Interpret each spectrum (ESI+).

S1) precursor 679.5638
(58.0660,54) (C3H8N+) / (65.9748,7) / (84.0815,25) (C5H10N+) / (102.0919,5) (C5H12NO+) / (123.1173,18) (C9H15+) / (140.1437,34) (C9H18N+)
(166.1594,16) (C11H20N+) / (258.1706,8) (C13H24NO4+) / (283.2636,13) (C18H35O2+) / (340.3216,100) (C21H42NO2+) / (366.3371,12) (C23H44NO2+) / (422.4008,5) (C27H52NO2+)
(423.3228,34) (C24H43N2O4+) / (540.4276,8) (C31H58NO6+) / (679.5632,53) (precursor)
Best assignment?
Likely formula C40H74N2O6 ([M+H]+, ion C40H75N2O6+). (p = 0.73). Elutes at 303 s. Energy setting: 27.5.

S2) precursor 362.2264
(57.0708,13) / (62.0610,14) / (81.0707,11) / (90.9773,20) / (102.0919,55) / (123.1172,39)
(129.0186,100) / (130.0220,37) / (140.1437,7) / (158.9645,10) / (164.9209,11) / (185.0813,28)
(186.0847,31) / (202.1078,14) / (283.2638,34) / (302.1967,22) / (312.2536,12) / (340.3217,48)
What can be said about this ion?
Ion formula C18H33O7+; adduct and structure open. What was isolated is the M+1 isotope of that ion. The spectrum may be mixed. Elutes at 303 s. Energy setting: 27.5.

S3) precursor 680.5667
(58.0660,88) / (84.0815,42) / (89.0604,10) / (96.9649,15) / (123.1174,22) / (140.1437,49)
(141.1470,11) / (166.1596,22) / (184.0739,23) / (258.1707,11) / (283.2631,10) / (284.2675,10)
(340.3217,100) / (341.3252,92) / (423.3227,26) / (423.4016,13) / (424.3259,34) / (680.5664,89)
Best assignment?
Tentative composition C40H75N2O6+. What was isolated is the M+1 isotope of that ion. (p = 0.72). Elutes at 304 s. Energy setting: 27.5.

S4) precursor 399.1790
(57.0708,54) (C4H9+) / (71.0863,40) (C5H11+) / (80.9486,50) / (81.0706,24) (C6H9+) / (83.0862,36) (C6H11+) / (85.1018,20) (C6H13+)
(96.9646,33) / (101.0967,40) (C6H13O+) / (115.0871,69) / (123.1172,18) (C9H15+) / (129.0663,35) / (164.9210,43)
(175.0158,60) (C8H8KO2+) / (199.0738,37) (C8H16KO3+) / (235.0737,22) (C11H16KO3+) / (296.2949,100) / (310.3115,33) / (399.1773,20) (precursor)
Identity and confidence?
Ion formula C18H32KO7+; adduct and structure open. Likely class: Carboxylic acids and derivatives. Another ion of the same compound would help confirm this. (p = 0.97). Elutes at 306 s. Energy setting: 27.5.

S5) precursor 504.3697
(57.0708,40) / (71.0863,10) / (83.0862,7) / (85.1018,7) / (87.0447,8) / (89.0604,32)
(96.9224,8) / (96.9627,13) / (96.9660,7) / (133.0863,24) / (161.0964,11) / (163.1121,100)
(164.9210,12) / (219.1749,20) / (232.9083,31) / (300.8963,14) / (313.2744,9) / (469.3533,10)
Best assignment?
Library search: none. No confident formula. By mass alone: 163.1121 C11H15O+, 161.0964 C11H13O+, 133.0863 C6H13O3+, 89.0604 C4H9O2+, 87.0447 C4H7O2+, 85.1018 C6H13+, 83.0862 C6H11+, 71.0863 C5H11+. Commonly read as 133.0863 (polyethylene glycol unit), 89.0604 (polyethylene glycol unit), though other structures fit. Elutes at 306 s. Energy setting: 27.5.

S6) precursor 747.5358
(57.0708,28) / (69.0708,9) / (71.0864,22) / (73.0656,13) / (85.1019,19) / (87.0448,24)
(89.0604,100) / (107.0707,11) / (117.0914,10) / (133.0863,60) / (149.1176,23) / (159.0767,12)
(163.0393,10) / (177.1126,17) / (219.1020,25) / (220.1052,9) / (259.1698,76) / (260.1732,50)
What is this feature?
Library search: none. No confident formula. By mass alone: 159.0767 C6H11N2O3+, 149.1176 C7H17O3+, 133.0863 C6H13O3+, 117.0914 C6H13O2+, 107.0707 C4H11O3+, 89.0604 C4H9O2+, 87.0448 C4H7O2+, 85.1019 C6H13+, 73.0656 C4H9O+. Commonly read as 133.0863 (polyethylene glycol unit), 89.0604 (polyethylene glycol unit), though other structures fit. Elutes at 306 s. Energy setting: 27.5.

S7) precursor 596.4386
(57.0707,7) (C4H9+) / (69.0706,6) (C5H9+) / (83.0863,15) (C6H11+) / (89.0604,48) (C4H9O2+) / (95.0862,11) (C7H11+) / (96.9631,10)
(107.0861,19) (C8H11+) / (109.1017,7) (C8H13+) / (121.1016,23) (C9H13+) / (133.0863,59) (C6H13O3+) / (135.1172,100) (C10H15+) / (149.1175,11) (C7H17O3+)
(149.1328,8) (C11H17+) / (177.1127,11) (C8H17O4+) / (191.1797,21) (C14H23+) / (195.1232,12) (C8H19O5+) / (239.1490,10) (C10H23O6+) / (283.1759,11) (C12H27O7+)
Which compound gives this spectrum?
Tentative composition C30H62NO10+. (p = 0.52). Elutes at 308 s. Energy setting: 27.5.

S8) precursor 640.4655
(57.0708,11) (C4H9+) / (83.0862,13) (C6H11+) / (84.0815,11) / (89.0604,59) (C4H9O2+) / (95.0862,14) (C7H11+) / (107.0861,19) (C8H11+)
(121.1016,30) (C9H13+) / (123.1173,16) (C9H15+) / (133.0863,60) (C6H13O3+) / (135.1172,100) (C10H15+) / (149.1174,10) (C7H17O3+) / (149.1326,12) (C11H17+)
(177.1125,15) (C8H17O4+) / (191.1798,19) (C14H23+) / (216.1234,35) (C10H18NO4+) / (239.1493,11) (C10H23O6+) / (283.1752,12) / (300.8956,13)
What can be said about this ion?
Tentative composition C32H66NO11+. This spectrum alone may not be enough to confirm it. (p = 0.79). Elutes at 308 s. Energy setting: 27.5.

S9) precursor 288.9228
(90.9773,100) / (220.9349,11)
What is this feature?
Reads as inorganic or metal-containing ion. (p = 0.80). Elutes at 309 s. Energy setting: 27.5.

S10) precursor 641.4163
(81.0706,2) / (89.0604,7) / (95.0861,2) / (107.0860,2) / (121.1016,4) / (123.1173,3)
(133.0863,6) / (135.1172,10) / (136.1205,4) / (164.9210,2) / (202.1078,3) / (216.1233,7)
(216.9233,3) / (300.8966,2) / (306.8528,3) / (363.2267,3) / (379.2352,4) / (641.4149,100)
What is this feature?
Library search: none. No confident formula. By mass alone: 135.1172 C10H15+, 133.0863 C6H13O3+, 123.1173 C9H15+, 121.1016 C9H13+, 107.0860 C8H11+, 95.0861 C7H11+, 89.0604 C4H9O2+, 81.0706 C6H9+. Commonly read as 133.0863 (polyethylene glycol unit), 89.0604 (polyethylene glycol unit), though other structures fit. Elutes at 309 s. Energy setting: 27.5.

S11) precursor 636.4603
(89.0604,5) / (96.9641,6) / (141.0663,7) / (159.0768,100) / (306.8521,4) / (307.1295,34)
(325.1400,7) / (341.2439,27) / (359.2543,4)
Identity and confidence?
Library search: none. No confident formula. By mass alone: 159.0768 C6H11N2O3+, 141.0663 C6H9N2O2+, 89.0604 C4H9O2+. Elutes at 310 s. Energy setting: 27.5.

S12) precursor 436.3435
(57.0708,17) (C4H9+) / (71.0864,28) (C5H11+) / (149.0237,100) (C8H5O3+) / (167.0343,26) (C8H7O4+) / (191.0707,13) (C11H11O3+) / (209.0813,19) (C11H13O4+)
(232.9084,5)
Annotation?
[M+NH4]+ of C26H42O4; a weak lead is Diisononyl phthalate, CC(C)CCCCCCOC(=O)c1ccccc1C(=O)OCCCCCCC(C)C or something close to it. Likely class: Benzene and substituted derivatives. (p = 0.68). Elutes at 310 s. Energy setting: 27.5.
Ranked candidates for C26H42O4 [M+NH4]+: Diisononyl phthalate, CC(C)CCCCCCOC(=O)c1ccccc1C(=O)OCCCCCCC(C)C 0.27; 3-O-pentadecyl 1-O-propyl benzene-1,3-dicarboxylate, CCCCCCCCCCCCCCCOC(=O)c1cccc(C(=O)OCCC)c1 0.03; Dinonyl phthalate, CCCCCCCCCOC(=O)c1ccccc1C(=O)OCCCCCCCCC 0.03; Octyl decyl phthalate, CCCCCCCCCCOC(=O)c1ccccc1C(=O)OCCCCCCCC 0.03; something else 0.64

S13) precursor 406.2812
(57.0708,5) (C4H9+) / (87.0447,9) (C4H7O2+) / (96.9623,4) / (96.9655,6) / (129.0187,63) (C5H5O4+) / (157.0135,7) (C6H5O5+)
(164.9208,8) / (185.0813,100) (C9H13O4+) / (212.1185,8) / (245.1390,16) (C12H21O5+) / (259.1547,9) (C13H23O5+) / (283.2641,6) (C18H35O2+)
(360.3247,8)
What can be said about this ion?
[M+NH4]+ of C20H36O7; a weak lead is CCCCCCOC(=O)C(O)(CC(=O)OCCCC)CC(=O)OCCCC or something close to it. Likely class: Carboxylic acids and derivatives. (p = 0.52). Elutes at 310 s. Energy setting: 27.5.
Ranked candidates for C20H36O7 [M+NH4]+: CCCCCCOC(=O)C(O)(CC(=O)OCCCC)CC(=O)OCCCC 0.41; CCCCCCOC(=O)CC(O)(CC(=O)OCCCC)C(=O)OCCCC (in silico) 0.07; something else 0.52

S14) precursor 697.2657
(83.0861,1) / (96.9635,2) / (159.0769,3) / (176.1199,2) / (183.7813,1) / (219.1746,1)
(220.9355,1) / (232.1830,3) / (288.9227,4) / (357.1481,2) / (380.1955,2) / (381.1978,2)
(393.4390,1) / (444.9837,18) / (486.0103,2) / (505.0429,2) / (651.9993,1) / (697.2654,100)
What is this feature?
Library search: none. No confident formula. By mass alone: 159.0769 C6H11N2O3+, 83.0861 C6H11+. Elutes at 311 s. Energy setting: 27.5.

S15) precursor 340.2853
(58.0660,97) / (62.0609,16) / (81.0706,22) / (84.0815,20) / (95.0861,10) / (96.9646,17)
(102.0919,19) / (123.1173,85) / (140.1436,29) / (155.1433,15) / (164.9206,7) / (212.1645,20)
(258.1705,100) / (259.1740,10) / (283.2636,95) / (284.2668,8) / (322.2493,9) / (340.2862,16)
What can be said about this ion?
Reads as multiply charged ion. Another ion of the same compound would help confirm this. (p = 0.90). Elutes at 311 s. Energy setting: 27.5.

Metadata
Species: Homo sapiens
Mass spectrometer: Thermo Q Exactive Orbitrap
Extract: acetonitrile phase (polar lipids)
Clinical group: healthy
Material: adipose tissue
Sample metadata: sample source: Gluteal WAT; chromatography: Reversed phase; Thermo Accucore C18 (150 x 2.1mm,2.6um); extraction phase: ACN
Project: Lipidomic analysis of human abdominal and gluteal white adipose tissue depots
